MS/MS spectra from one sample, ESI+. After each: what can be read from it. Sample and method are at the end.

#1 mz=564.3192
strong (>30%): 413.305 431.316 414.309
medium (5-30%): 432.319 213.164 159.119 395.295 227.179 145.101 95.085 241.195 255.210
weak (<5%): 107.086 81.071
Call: C27H50NO9S+; most likely C27H46O9S as [M+NH4]+. No structure assigned. Retention 3.9 min.

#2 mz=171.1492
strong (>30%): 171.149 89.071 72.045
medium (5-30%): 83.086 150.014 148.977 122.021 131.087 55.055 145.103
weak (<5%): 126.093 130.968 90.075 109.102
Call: Fragments: 89.071 C3H9N2O+, 83.086 C6H11+, 72.045 C3H6NO+, 55.055 C4H7+. Tentatively 3-Cyclohexyl-1,1-dimethylurea, CN(C)C(=O)NC1CCCCC1 (C9H18N2O, [M+H]+). Retention 3.9 min.
Possible structures for C9H18N2O [M+H]+ (probability): 3-Cyclohexyl-1,1-dimethylurea, CN(C)C(=O)NC1CCCCC1, p=0.62; not listed, p=0.38

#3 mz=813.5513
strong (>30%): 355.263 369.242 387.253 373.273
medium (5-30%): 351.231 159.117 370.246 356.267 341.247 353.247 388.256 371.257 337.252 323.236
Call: Ion formula probably C48H77O10+. Likely class: Steroids and steroid derivatives. Retention 3.9 min.

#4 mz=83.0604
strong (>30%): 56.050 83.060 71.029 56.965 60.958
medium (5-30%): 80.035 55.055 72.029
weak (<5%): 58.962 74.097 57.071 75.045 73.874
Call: Mass differences fit HCN to 56.050. Composition C4H7N2+; not identified further. A better scan would help confirm this. Retention 4.0 min.

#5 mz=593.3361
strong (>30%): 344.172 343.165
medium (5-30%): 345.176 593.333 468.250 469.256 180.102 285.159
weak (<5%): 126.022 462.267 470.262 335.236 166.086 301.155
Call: Fragment formulas: 469.256 C28H37O6+, 468.250 C26H34N3O5+, 343.165 C19H23N2O4+. C33H45N4O6+; most likely C33H44N4O6 as [M+H]+. No structure assigned. Likely class: Tetrapyrroles and derivatives. Retention 4.0 min.
Possible structures for C33H44N4O6 [M+H]+ (probability): CCC1=C(C)C(Cc2[nH]c(C=C3N=C(CC4NC(=O)C(C)C4CC)C(C)=C3CCC(=O)O)c(CCC(=O)O)c2C)NC1=O (in silico), p=0.16; not listed, p=0.84

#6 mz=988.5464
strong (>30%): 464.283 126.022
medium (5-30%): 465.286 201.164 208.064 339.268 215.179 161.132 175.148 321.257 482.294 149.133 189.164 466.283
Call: Small ions: 161.132 C12H17+, 149.133 C11H17+. Formula: undetermined. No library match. Retention 4.0 min.

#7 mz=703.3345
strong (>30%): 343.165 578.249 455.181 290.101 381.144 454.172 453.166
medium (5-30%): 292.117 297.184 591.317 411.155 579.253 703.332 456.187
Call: Assigned ions: 578.249 C31H36N3O8+, 343.165 C19H23N2O4+, 290.101 C15H16NO5+. C38H47N4O9+; most likely C38H46N4O9 as [M+H]+. No structure assigned. Retention 4.0 min.

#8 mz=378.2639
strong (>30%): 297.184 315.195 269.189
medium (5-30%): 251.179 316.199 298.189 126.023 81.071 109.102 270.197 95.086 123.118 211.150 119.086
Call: Peaks explained: 315.195 C20H27O3+, 297.184 C20H25O2+, 269.189 C19H25O+, 251.179 C19H23+, 95.086 C7H11+, 81.071 C6H9+. C22H36NO4+; most likely C22H32O4 as [M+NH4]+. No structure assigned. Likely class: Prenol lipids. Retention 4.0 min.

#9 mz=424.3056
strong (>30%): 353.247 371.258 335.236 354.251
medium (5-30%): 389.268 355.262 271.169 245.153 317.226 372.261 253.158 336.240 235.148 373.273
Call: Mass differences fit H2O + NH3 to 389.268. Fragment formulas: 371.258 C24H35O3+, 353.247 C24H33O2+. Likely 7-Ketodeoxycholic acid, CC(CCC(=O)O)C1CCC2C3C(=O)CC4CC(O)CCC4(C)C3CC(O)C12C or a close isomer (C24H38O5, [M+NH4]+). Retention 4.0 min.
Possible structures for C24H38O5 [M+NH4]+ (probability): 7-Ketodeoxycholic acid, CC(CCC(=O)O)C1CCC2C3C(=O)CC4CC(O)CCC4(C)C3CC(O)C12C, p=0.45; not listed, p=0.55

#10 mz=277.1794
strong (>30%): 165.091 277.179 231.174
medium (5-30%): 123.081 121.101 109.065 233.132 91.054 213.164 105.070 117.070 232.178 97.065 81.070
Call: Mass differences fit CH2O2 to 231.174, CH2O2 + H2O to 213.164. Fragments: 231.174 C16H23O+, 165.091 C10H13O2+, 123.081 C8H11O+. Tentatively 13-Keto-8(14)-Podocarpen-18-oic acid, CC1(C(=O)O)CCCC2(C)C3CCC(=O)C=C3CCC12 (C17H24O3, [M+H]+). Retention 4.0 min.
Possible structures for C17H24O3 [M+H]+ (probability): 13-Keto-8(14)-Podocarpen-18-oic acid, CC1(C(=O)O)CCCC2(C)C3CCC(=O)C=C3CCC12, p=0.60; not listed, p=0.40

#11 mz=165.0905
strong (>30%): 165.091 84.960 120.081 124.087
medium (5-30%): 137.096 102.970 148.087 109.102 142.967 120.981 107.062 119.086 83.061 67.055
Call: Mass differences fit CO to 137.096, CH2O2 to 119.086. Small ions: 120.081 C8H10N+, 119.086 C9H11+, 67.055 C5H7+. Formula: undetermined. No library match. Retention 4.1 min.

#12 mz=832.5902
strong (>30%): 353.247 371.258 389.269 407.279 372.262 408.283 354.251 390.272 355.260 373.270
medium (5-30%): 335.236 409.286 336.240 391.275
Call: Formula: undetermined. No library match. Retention 4.1 min.

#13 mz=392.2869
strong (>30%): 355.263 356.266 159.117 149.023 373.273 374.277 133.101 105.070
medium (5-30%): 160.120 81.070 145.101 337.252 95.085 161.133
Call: Mass differences fit H2O to 374.277, 2 H2O to 356.266. C24H39O4+; most likely C24H38O4 as [M+H]+. No structure assigned. Likely class: Steroids and steroid derivatives. The selected precursor is its M+1 isotope peak. Retention 4.1 min.

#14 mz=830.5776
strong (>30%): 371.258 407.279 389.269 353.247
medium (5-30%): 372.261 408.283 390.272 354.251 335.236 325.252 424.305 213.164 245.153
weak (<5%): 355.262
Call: Likely 3-Dehydrocholic acid, CC(CCC(=O)O)C1CCC2C3C(O)CC4CC(=O)CCC4(C)C3CC(O)C12C or a close isomer (C24H38O5, [2M+NH4]+). Likely class: Steroids and steroid derivatives. Another ion of the same compound would help confirm this. Retention 4.1 min.

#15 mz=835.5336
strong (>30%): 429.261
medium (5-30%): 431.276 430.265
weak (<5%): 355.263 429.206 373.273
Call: Ion formula probably C48H76NaO10+. Likely class: Steroids and steroid derivatives. Retention 4.1 min.

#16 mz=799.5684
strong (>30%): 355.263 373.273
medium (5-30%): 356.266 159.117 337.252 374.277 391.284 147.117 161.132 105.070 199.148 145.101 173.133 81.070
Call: Small ions: 161.132 C12H17+, 159.117 C12H15+, 147.117 C11H15+, 145.101 C11H13+, 105.070 C8H9+. Formula: undetermined. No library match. Retention 4.1 min.

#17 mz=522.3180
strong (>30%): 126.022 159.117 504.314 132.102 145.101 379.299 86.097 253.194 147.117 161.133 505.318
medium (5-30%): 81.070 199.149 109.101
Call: Small ions: 161.133 C12H17+, 159.117 C12H15+, 147.117 C11H15+, 145.101 C11H13+, 86.097 C5H12N+. Formula: undetermined. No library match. Retention 4.2 min.

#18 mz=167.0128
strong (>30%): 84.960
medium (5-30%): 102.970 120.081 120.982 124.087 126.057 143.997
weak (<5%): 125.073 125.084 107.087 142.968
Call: Probably not a sample metabolite as such: calcium adduct ion, CaC5H7N2O2+. A better scan would help confirm this. Retention 4.2 min.

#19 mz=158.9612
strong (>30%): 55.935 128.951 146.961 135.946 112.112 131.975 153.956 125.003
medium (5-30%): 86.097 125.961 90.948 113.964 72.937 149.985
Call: Likely inorganic or metal-containing ion. Retention 4.2 min.

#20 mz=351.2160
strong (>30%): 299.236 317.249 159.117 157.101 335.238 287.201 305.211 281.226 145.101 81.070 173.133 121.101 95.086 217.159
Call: Mass differences fit CH2O2 to 305.211, CH2O2 + H2O to 287.201. Assigned ions: 287.201 C19H27O2+, 159.117 C12H15+, 157.101 C12H13+. C20H31O5+; most likely C20H30O5 as [M+H]+. No structure assigned. Retention 4.2 min.

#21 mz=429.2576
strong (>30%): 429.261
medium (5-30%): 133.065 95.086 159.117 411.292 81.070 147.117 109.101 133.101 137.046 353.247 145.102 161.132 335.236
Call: Small ions: 159.117 C12H15+, 147.117 C11H15+, 109.101 C8H13+, 95.086 C7H11+, 81.070 C6H9+. Ranked ion formulas (unconfirmed): C25H37N2O2S+, score 0.10. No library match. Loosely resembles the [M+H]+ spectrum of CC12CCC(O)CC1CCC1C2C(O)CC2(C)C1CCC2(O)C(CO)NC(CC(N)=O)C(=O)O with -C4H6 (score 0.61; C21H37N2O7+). Retention 4.3 min.

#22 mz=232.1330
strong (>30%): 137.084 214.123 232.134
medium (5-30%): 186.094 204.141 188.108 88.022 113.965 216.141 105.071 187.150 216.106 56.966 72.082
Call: Mass differences fit H2O to 214.123. C14H18NO2+; most likely C14H17NO2 as [M+H]+. No structure assigned. Retention 4.3 min.

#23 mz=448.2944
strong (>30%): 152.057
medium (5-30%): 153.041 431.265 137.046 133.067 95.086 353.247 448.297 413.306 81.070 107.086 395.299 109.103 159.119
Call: Small ions: 107.086 C8H11+, 95.086 C7H11+, 81.070 C6H9+. Formula: undetermined. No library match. Retention 4.3 min.

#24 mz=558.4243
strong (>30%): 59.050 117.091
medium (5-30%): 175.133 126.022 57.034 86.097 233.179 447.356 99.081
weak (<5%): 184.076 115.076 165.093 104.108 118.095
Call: Main product ions: 117.091 C6H13O2+, 59.050 C3H7O+. Likely PPG (9), CC(O)COC(C)COC(C)COC(C)COC(C)COC(C)COC(C)COC(C)COC(C)CO (C27H56O10, [M+NH4]+). Likely class: Organooxygen compounds. Retention 4.3 min.
Possible structures for C27H56O10 [M+NH4]+ (probability): PPG (9), CC(O)COC(C)COC(C)COC(C)COC(C)COC(C)COC(C)COC(C)COC(C)CO, p=0.90; not listed, p=0.10

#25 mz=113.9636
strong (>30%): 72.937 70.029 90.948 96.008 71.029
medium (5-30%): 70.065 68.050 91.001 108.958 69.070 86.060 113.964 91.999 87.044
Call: Probably not a sample metabolite as such: iron adduct ion, FeC2H4NO+. Retention 4.3 min.

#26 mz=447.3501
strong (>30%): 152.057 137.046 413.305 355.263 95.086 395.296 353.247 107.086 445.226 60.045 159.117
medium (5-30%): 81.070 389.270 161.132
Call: Ion formula probably C28H47O4+. A better scan would help confirm this. Some main peaks are unassigned, so the spectrum may be mixed. Retention 4.3 min.

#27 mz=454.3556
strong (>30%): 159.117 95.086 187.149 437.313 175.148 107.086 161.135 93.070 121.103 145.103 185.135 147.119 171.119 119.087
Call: Ion formula probably C26H48NO5+. A better scan would help confirm this. Retention 4.3 min.

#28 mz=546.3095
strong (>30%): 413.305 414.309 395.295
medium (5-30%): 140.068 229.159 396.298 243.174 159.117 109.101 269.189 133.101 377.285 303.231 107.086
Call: Peaks explained: 269.189 C19H25O+, 243.174 C17H23O+, 229.159 C16H21O+, 159.117 C12H15+, 133.101 C10H13+, 109.101 C8H13+. Ion formula probably C27H48NO8S+. Retention 4.4 min.

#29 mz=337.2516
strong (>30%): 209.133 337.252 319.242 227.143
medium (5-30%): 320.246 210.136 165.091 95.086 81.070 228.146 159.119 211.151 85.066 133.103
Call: Mass differences fit H2O to 319.242. Ion formula probably C24H33O+. A better scan would help confirm this. Retention 4.4 min.

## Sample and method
Species: Mus musculus
Acquired on: Q-Exactive
Preparation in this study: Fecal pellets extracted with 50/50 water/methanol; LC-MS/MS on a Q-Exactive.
Setting: On counter
Genotype: LDLR knockout
Extract: 50/50 water/methanol
Dose: 8 weeks
Medium: high-fat diet
Time: collection 10
Material: feces
Latitude and longitude as deposited: 32.84 N, 117.26 W
Treatment: room air control
Cage: 3
Project: Mouse Fecal Metabolites
